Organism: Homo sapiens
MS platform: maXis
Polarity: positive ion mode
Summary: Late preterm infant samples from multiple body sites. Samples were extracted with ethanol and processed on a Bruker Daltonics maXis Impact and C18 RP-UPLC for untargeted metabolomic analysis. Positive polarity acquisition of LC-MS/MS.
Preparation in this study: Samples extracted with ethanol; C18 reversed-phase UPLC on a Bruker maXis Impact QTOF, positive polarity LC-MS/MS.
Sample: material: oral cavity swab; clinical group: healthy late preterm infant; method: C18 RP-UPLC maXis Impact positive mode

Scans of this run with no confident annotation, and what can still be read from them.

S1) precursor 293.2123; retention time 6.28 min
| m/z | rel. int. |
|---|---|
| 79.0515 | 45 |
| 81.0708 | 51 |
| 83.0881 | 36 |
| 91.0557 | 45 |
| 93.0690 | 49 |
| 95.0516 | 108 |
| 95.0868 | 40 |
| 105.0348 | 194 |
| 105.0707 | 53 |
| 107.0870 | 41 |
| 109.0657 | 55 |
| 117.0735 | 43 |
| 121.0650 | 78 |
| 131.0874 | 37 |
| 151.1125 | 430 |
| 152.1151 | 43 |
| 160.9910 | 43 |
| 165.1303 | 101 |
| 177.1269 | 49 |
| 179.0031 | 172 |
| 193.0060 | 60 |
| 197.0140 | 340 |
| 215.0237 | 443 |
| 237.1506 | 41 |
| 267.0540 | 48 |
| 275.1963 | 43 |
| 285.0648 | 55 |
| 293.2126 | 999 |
Composition C18H29O3+; not identified further. This scan alone may not settle the call.

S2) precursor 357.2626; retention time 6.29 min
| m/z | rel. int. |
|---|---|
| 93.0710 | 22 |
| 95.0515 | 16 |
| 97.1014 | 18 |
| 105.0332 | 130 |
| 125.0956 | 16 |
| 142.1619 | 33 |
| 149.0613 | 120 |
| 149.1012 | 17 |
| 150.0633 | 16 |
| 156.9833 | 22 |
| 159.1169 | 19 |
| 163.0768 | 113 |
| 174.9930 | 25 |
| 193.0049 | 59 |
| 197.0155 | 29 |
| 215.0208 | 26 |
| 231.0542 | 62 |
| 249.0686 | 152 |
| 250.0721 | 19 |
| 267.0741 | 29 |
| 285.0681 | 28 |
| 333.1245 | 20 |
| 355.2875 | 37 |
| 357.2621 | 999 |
By mass alone: 97.1014 C7H13+, 93.0710 C7H9+.

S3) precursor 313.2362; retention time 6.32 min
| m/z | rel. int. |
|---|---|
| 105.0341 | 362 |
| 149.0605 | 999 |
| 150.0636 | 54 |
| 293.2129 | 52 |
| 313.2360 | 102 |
Candidate ion formulas, none certain: C18H33O4+ (score 0.66, explains 76%). The first would be C18H32O4 as [M+H]+. Assuming C18H33O4+: main product ions: 149.0605 C9H9O2+, 105.0341 C7H5O+.

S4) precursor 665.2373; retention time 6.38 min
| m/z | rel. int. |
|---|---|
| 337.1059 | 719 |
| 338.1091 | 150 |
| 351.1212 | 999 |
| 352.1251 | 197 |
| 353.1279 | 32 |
Candidate ion formulas, none certain: C39H37O10+ (score 0.13, explains 100%).

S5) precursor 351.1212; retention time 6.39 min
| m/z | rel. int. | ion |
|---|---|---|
| 85.0659 | 26 | C5H9O+ |
| 89.0609 | 76 |  |
| 95.0490 | 38 | C6H7O+ |
| 95.0841 | 27 | C7H11+ |
| 105.0341 | 101 | C7H5O+ |
| 107.0506 | 28 | C7H7O+ |
| 119.0511 | 83 | C8H7O+ |
| 119.0888 | 30 |  |
| 133.0871 | 50 |  |
| 149.0614 | 65 | C9H9O2+ |
| 159.1179 | 26 |  |
| 195.1249 | 43 |  |
| 197.0133 | 50 |  |
| 215.0228 | 54 |  |
| 240.0043 | 29 |  |
| 277.1361 | 36 |  |
| 285.0685 | 39 |  |
| 329.2040 | 35 |  |
| 349.1862 | 30 |  |
| 349.2318 | 35 |  |
| 351.1213 | 999 | precursor |
Ion formula probably C21H19O5+. This scan alone may not settle the call.

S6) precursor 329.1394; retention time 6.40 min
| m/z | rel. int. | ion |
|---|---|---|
| 105.0338 | 313 | C7H5O+ |
| 119.0497 | 226 | C8H7O+ |
| 149.0605 | 999 | C9H9O2+ (loss of C10H12O3) |
| 150.0632 | 56 |  |
| 163.0761 | 270 | C10H11O2+ (loss of C9H10O3) |
Tentatively 2-(2-benzoyloxyethoxy)ethyl 4-methylbenzoate, Cc1ccc(C(=O)OCCOCCOC(=O)c2ccccc2)cc1 (C19H20O5, [M+H]+). Likely class: Benzene and substituted derivatives.
Structure candidates for C19H20O5 [M+H]+, most likely first: 2-(2-benzoyloxyethoxy)ethyl 4-methylbenzoate, Cc1ccc(C(=O)OCCOCCOC(=O)c2ccccc2)cc1: 0.61 | none of these: 0.39

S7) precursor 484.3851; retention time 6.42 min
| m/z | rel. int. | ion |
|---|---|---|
| 81.0701 | 138 | C6H9+ |
| 89.0612 | 718 | C4H9O2+ |
| 95.0849 | 152 | C7H11+ |
| 105.0331 | 414 | C7H5O+ |
| 107.0741 | 160 |  |
| 109.1008 | 190 | C8H13+ |
| 121.1024 | 163 | C9H13+ |
| 133.0867 | 999 | C6H13O3+ |
| 134.0890 | 167 |  |
| 135.1172 | 136 | C10H15+ |
| 149.0591 | 456 | C9H9O2+ |
| 177.1122 | 570 | C8H17O4+ |
| 189.1158 | 152 |  |
| 215.0244 | 149 |  |
| 233.0755 | 145 |  |
| 245.2305 | 179 |  |
| 273.2414 | 165 |  |
| 285.0681 | 136 |  |
| 327.2009 | 264 | C14H31O8+ (loss of C10H23N) |
| 334.0935 | 138 |  |
| 401.3050 | 414 |  |
| 419.3201 | 190 |  |
| 429.3034 | 335 |  |
| 447.3123 | 221 |  |
| 465.3156 | 152 |  |
| 467.3564 | 287 | C24H51O8+ (loss of NH3) |
| 468.3592 | 170 | C23H50NO8+ (loss of CH4) |
C24H54NO8+; most likely C24H50O8 as [M+NH4]+. No structure assigned. This scan alone may not settle the call.
Structure candidates for C24H50O8 [M+NH4]+, most likely first: CCCCCCCCCCOCCOCCOCCOCCOCCOCCOCCO: 0.29 | none of these: 0.71

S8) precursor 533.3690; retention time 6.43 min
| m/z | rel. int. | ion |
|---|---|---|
| 105.0340 | 45 | C7H5O+ |
| 113.0595 | 15 |  |
| 149.0600 | 414 | C9H9O2+ |
| 150.0628 | 40 |  |
| 193.0843 | 48 |  |
| 307.1202 | 14 |  |
| 351.1448 | 19 |  |
| 531.3052 | 18 |  |
| 531.3655 | 111 |  |
| 533.3697 | 999 |  |
Ion formula probably C26H54NaO9+. Another ion of the same compound would help confirm this.

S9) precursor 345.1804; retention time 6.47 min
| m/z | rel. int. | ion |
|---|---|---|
| 105.0336 | 799 | C7H5O+ |
| 106.0366 | 36 |  |
| 149.0599 | 102 | C9H9O2+ (loss of C6H22NaO3P) |
| 163.0754 | 804 | C10H11O2+ (loss of C5H20NaO3P) |
| 164.0795 | 120 |  |
| 215.0451 | 61 | C7H13NaO4P+ (loss of C8H18O) |
| 228.9785 | 51 |  |
| 233.0550 | 180 | C7H15NaO5P+ (loss of C8H16) |
| 289.0645 | 25 |  |
| 289.1176 | 491 | C11H23NaO5P+ (loss of C4H8) |
| 290.1238 | 64 |  |
| 345.1810 | 999 | precursor |
C15H31NaO5P+; most likely C15H31O5P as [M+Na]+. No structure assigned. Likely class: Organic phosphonic acids and derivatives. This scan alone may not settle the call.
Structure candidates for C15H31O5P [M+Na]+, most likely first: butyl 3-dibutoxyphosphorylpropanoate, CCCCOC(=O)CCP(=O)(OCCCC)OCCCC: 0.33 | butyl 2-dibutoxyphosphorylpropanoate, CCCCOC(=O)C(C)P(=O)(OCCCC)OCCCC: 0.05 | none of these: 0.62

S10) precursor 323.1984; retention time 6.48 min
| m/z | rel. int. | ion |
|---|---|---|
| 105.0336 | 40 | C7H5O+ |
| 109.0046 | 100 | C2H6O3P+ |
| 136.9999 | 999 | C3H6O4P+ (loss of C12H26O) |
| 138.0032 | 35 |  |
| 155.0105 | 141 | C3H8O5P+ (loss of C12H24) |
| 211.0746 | 38 |  |
Likely butyl 3-dibutoxyphosphorylpropanoate, CCCCOC(=O)CCP(=O)(OCCCC)OCCCC (C15H31O5P, [M+H]+). Likely class: Organic phosphonic acids and derivatives.
Structure candidates for C15H31O5P [M+H]+, most likely first: butyl 3-dibutoxyphosphorylpropanoate, CCCCOC(=O)CCP(=O)(OCCCC)OCCCC: 0.72 | none of these: 0.28

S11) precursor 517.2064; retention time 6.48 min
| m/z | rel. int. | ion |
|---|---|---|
| 105.0338 | 159 | C7H5O+ |
| 149.0602 | 999 | C9H9O2+ |
| 150.0635 | 141 |  |
| 193.0861 | 58 | C11H13O3+ |
| 233.0786 | 74 | C13H13O4+ |
| 515.3690 | 65 |  |
Ion formula probably C27H33O10+. Likely class: Benzene and substituted derivatives.
Structure candidates for C27H32O10 [M+H]+, most likely first: O=C(CCCC(=O)OCCOCCOC(=O)c1ccccc1)OCCOCCOC(=O)c1ccccc1 (in silico): 0.15 | CC(C)(C(=O)OCCOCCOC(=O)c1ccccc1)C(=O)OCCOCCOC(=O)c1ccccc1 (in silico): 0.03 | none of these: 0.82

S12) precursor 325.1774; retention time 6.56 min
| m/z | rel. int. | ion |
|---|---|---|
| 93.0706 | 44 | C7H9+ |
| 95.0849 | 41 | C7H11+ |
| 98.9845 | 451 | H4O4P+ |
| 105.0344 | 71 | C7H5O+ |
| 109.0059 | 55 | C2H6O3P+ |
| 110.9845 | 254 | CH4O4P+ |
| 123.0803 | 32 |  |
| 128.9963 | 36 |  |
| 136.9996 | 287 | C3H6O4P+ (loss of C11H24O2) |
| 138.0059 | 31 |  |
| 138.9798 | 690 | C2H4O5P+ (loss of C12H26O) |
| 143.0867 | 31 |  |
| 149.0582 | 53 | C9H9O2+ (loss of C5H21O4P) |
| 155.0113 | 65 |  |
| 156.9894 | 999 | C2H6O6P+ (loss of C12H24) |
| 173.0917 | 30 |  |
| 175.0001 | 55 |  |
| 179.0021 | 52 |  |
| 197.0112 | 41 |  |
| 213.0536 | 131 | C6H14O6P+ (loss of C8H16) |
| 215.0213 | 87 |  |
| 217.0736 | 31 |  |
C14H30O6P+; most likely C14H29O6P as [M+H]+. No structure assigned. This scan alone may not settle the call.

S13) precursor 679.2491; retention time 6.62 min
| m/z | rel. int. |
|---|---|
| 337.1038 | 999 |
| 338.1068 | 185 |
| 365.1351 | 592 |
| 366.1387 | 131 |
Candidate ion formulas, none certain: C29H43O18+ (score 0.21, explains 97%).

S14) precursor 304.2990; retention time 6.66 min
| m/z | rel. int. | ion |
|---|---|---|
| 91.0549 | 999 | C7H7+ |
| 92.0582 | 103 |  |
| 105.0334 | 214 |  |
| 149.0592 | 74 |  |
| 150.9852 | 64 |  |
| 178.9987 | 38 |  |
| 212.2376 | 979 | C14H30N+ (loss of C7H8) |
| 212.9831 | 35 |  |
| 213.2406 | 110 |  |
| 215.0230 | 74 |  |
| 245.0679 | 51 |  |
| 247.0809 | 44 |  |
| 251.0793 | 43 |  |
| 267.0568 | 45 |  |
| 304.2994 | 702 | precursor |
[M]+ of C21H38N; probably Benzododecinium, CCCCCCCCCCCC[N+](C)(C)Cc1ccccc1 or a near isomer. Likely class: Benzene and substituted derivatives. This scan alone may not settle the call.
Structure candidates for C21H38N [M]+, most likely first: Benzododecinium, CCCCCCCCCCCC[N+](C)(C)Cc1ccccc1: 0.88 | none of these: 0.12

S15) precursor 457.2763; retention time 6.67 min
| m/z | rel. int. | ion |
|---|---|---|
| 105.0336 | 13 | C7H5O+ |
| 149.0597 | 16 | C9H9O2+ |
| 163.0752 | 7 | C10H11O2+ |
| 265.1432 | 7 | C13H22NaO4+ (loss of C9H20O4) |
| 313.1631 | 12 | C14H26NaO6+ (loss of C8H16O2) |
| 454.1922 | 21 |  |
| 455.1892 | 8 |  |
| 457.2758 | 999 | precursor |
C22H42NaO8+; most likely C22H42O8 as [M+Na]+. No structure assigned.
Structure candidates for C22H42O8 [M+Na]+, most likely first: Bis[2-(2-butoxyethoxy)ethyl] hexandioate, CCCCOCCOCCOC(=O)CCCCC(=O)OCCOCCOCCCC: 0.37 | bis[2-(2-butoxyethoxy)ethyl] 3-methylpentanedioate, CCCCOCCOCCOC(=O)CC(C)CC(=O)OCCOCCOCCCC: 0.06 | bis[2-(2-butoxyethoxy)ethyl] 2,3-dimethylbutanedioate, CCCCOCCOCCOC(=O)C(C)C(C)C(=O)OCCOCCOCCCC: 0.05 | none of these: 0.52

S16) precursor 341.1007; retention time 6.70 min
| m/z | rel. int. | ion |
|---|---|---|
| 105.0335 | 999 | C7H5O+ |
| 106.0372 | 58 |  |
| 149.0596 | 183 | C9H9O2+ (loss of C10H8O4) |
| 163.0750 | 864 | C10H11O2+ (loss of C9H6O4) |
| 164.0788 | 43 |  |
Composition C19H17O6+; not identified further. This scan alone may not settle the call.

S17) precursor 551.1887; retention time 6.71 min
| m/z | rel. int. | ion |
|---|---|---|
| 105.0331 | 126 | C7H5O+ |
| 149.0593 | 999 | C9H9O2+ |
| 150.0627 | 105 |  |
| 193.0855 | 58 | C11H13O3+ |
Composition C30H31O10+; not identified further. Likely class: Benzene and substituted derivatives. This scan alone may not settle the call.

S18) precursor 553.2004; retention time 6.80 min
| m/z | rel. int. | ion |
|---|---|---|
| 105.0332 | 111 | C7H5O+ |
| 106.0477 | 40 |  |
| 125.0965 | 10 | C8H13O+ |
| 149.0594 | 206 |  |
| 150.0630 | 19 |  |
| 163.0747 | 115 |  |
| 164.0801 | 20 |  |
| 189.1087 | 10 |  |
| 193.0865 | 18 | C11H13O3+ |
| 227.1255 | 12 |  |
| 229.9869 | 17 |  |
| 233.0751 | 12 |  |
| 293.2083 | 29 |  |
| 311.0544 | 8 |  |
| 315.9985 | 9 |  |
| 328.0588 | 10 |  |
| 333.0923 | 230 | C15H18NaO7+ |
| 334.0103 | 19 |  |
| 334.0948 | 39 |  |
| 362.1306 | 10 |  |
| 388.3033 | 15 |  |
| 399.1072 | 9 |  |
| 414.0750 | 19 |  |
| 415.0768 | 18 |  |
| 431.1653 | 159 | C21H28NaO8+ (loss of C7H6O2) |
| 432.1700 | 41 |  |
| 537.3380 | 10 |  |
| 553.2014 | 999 | precursor |
C28H34NaO10+; most likely C28H34O10 as [M+Na]+. No structure assigned.
Structure candidates for C28H34O10 [M+Na]+, most likely first: bis[2-(2-benzoyloxyethoxy)ethyl] hexanedioate, O=C(CCCCC(=O)OCCOCCOC(=O)c1ccccc1)OCCOCCOC(=O)c1ccccc1: 0.07 | O=C(CCC(=O)OCCOCCOC(=O)c1ccccc1)OCCCOCCCOC(=O)c1ccccc1 (in silico): 0.04 | none of these: 0.89

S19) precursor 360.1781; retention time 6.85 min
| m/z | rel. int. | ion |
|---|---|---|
| 105.0331 | 957 | C7H5O+ |
| 106.0364 | 63 |  |
| 163.0746 | 999 | C10H11O2+ (loss of C10H15NO3) |
| 164.0780 | 102 |  |
| 179.0011 | 32 |  |
| 197.0108 | 54 |  |
| 215.0215 | 82 |  |
Tentatively Di(propylene glycol) dibenzoate, CC(COCC(C)OC(=O)c1ccccc1)OC(=O)c1ccccc1 (C20H22O5, [M+NH4]+). Likely class: Benzene and substituted derivatives.
Structure candidates for C20H22O5 [M+NH4]+, most likely first: Di(propylene glycol) dibenzoate, CC(COCC(C)OC(=O)c1ccccc1)OC(=O)c1ccccc1: 0.62 | 2-(2-benzoyloxypropoxy)propyl benzoate, CC(COC(=O)c1ccccc1)OCC(C)OC(=O)c1ccccc1: 0.14 | 2-(1-benzoyloxypropan-2-yloxy)propyl benzoate, CC(COC(=O)c1ccccc1)OC(C)COC(=O)c1ccccc1: 0.06 | 3-(3-benzoyloxypropoxy)propyl benzoate, O=C(OCCCOCCCOC(=O)c1ccccc1)c1ccccc1: 0.04 | none of these: 0.14
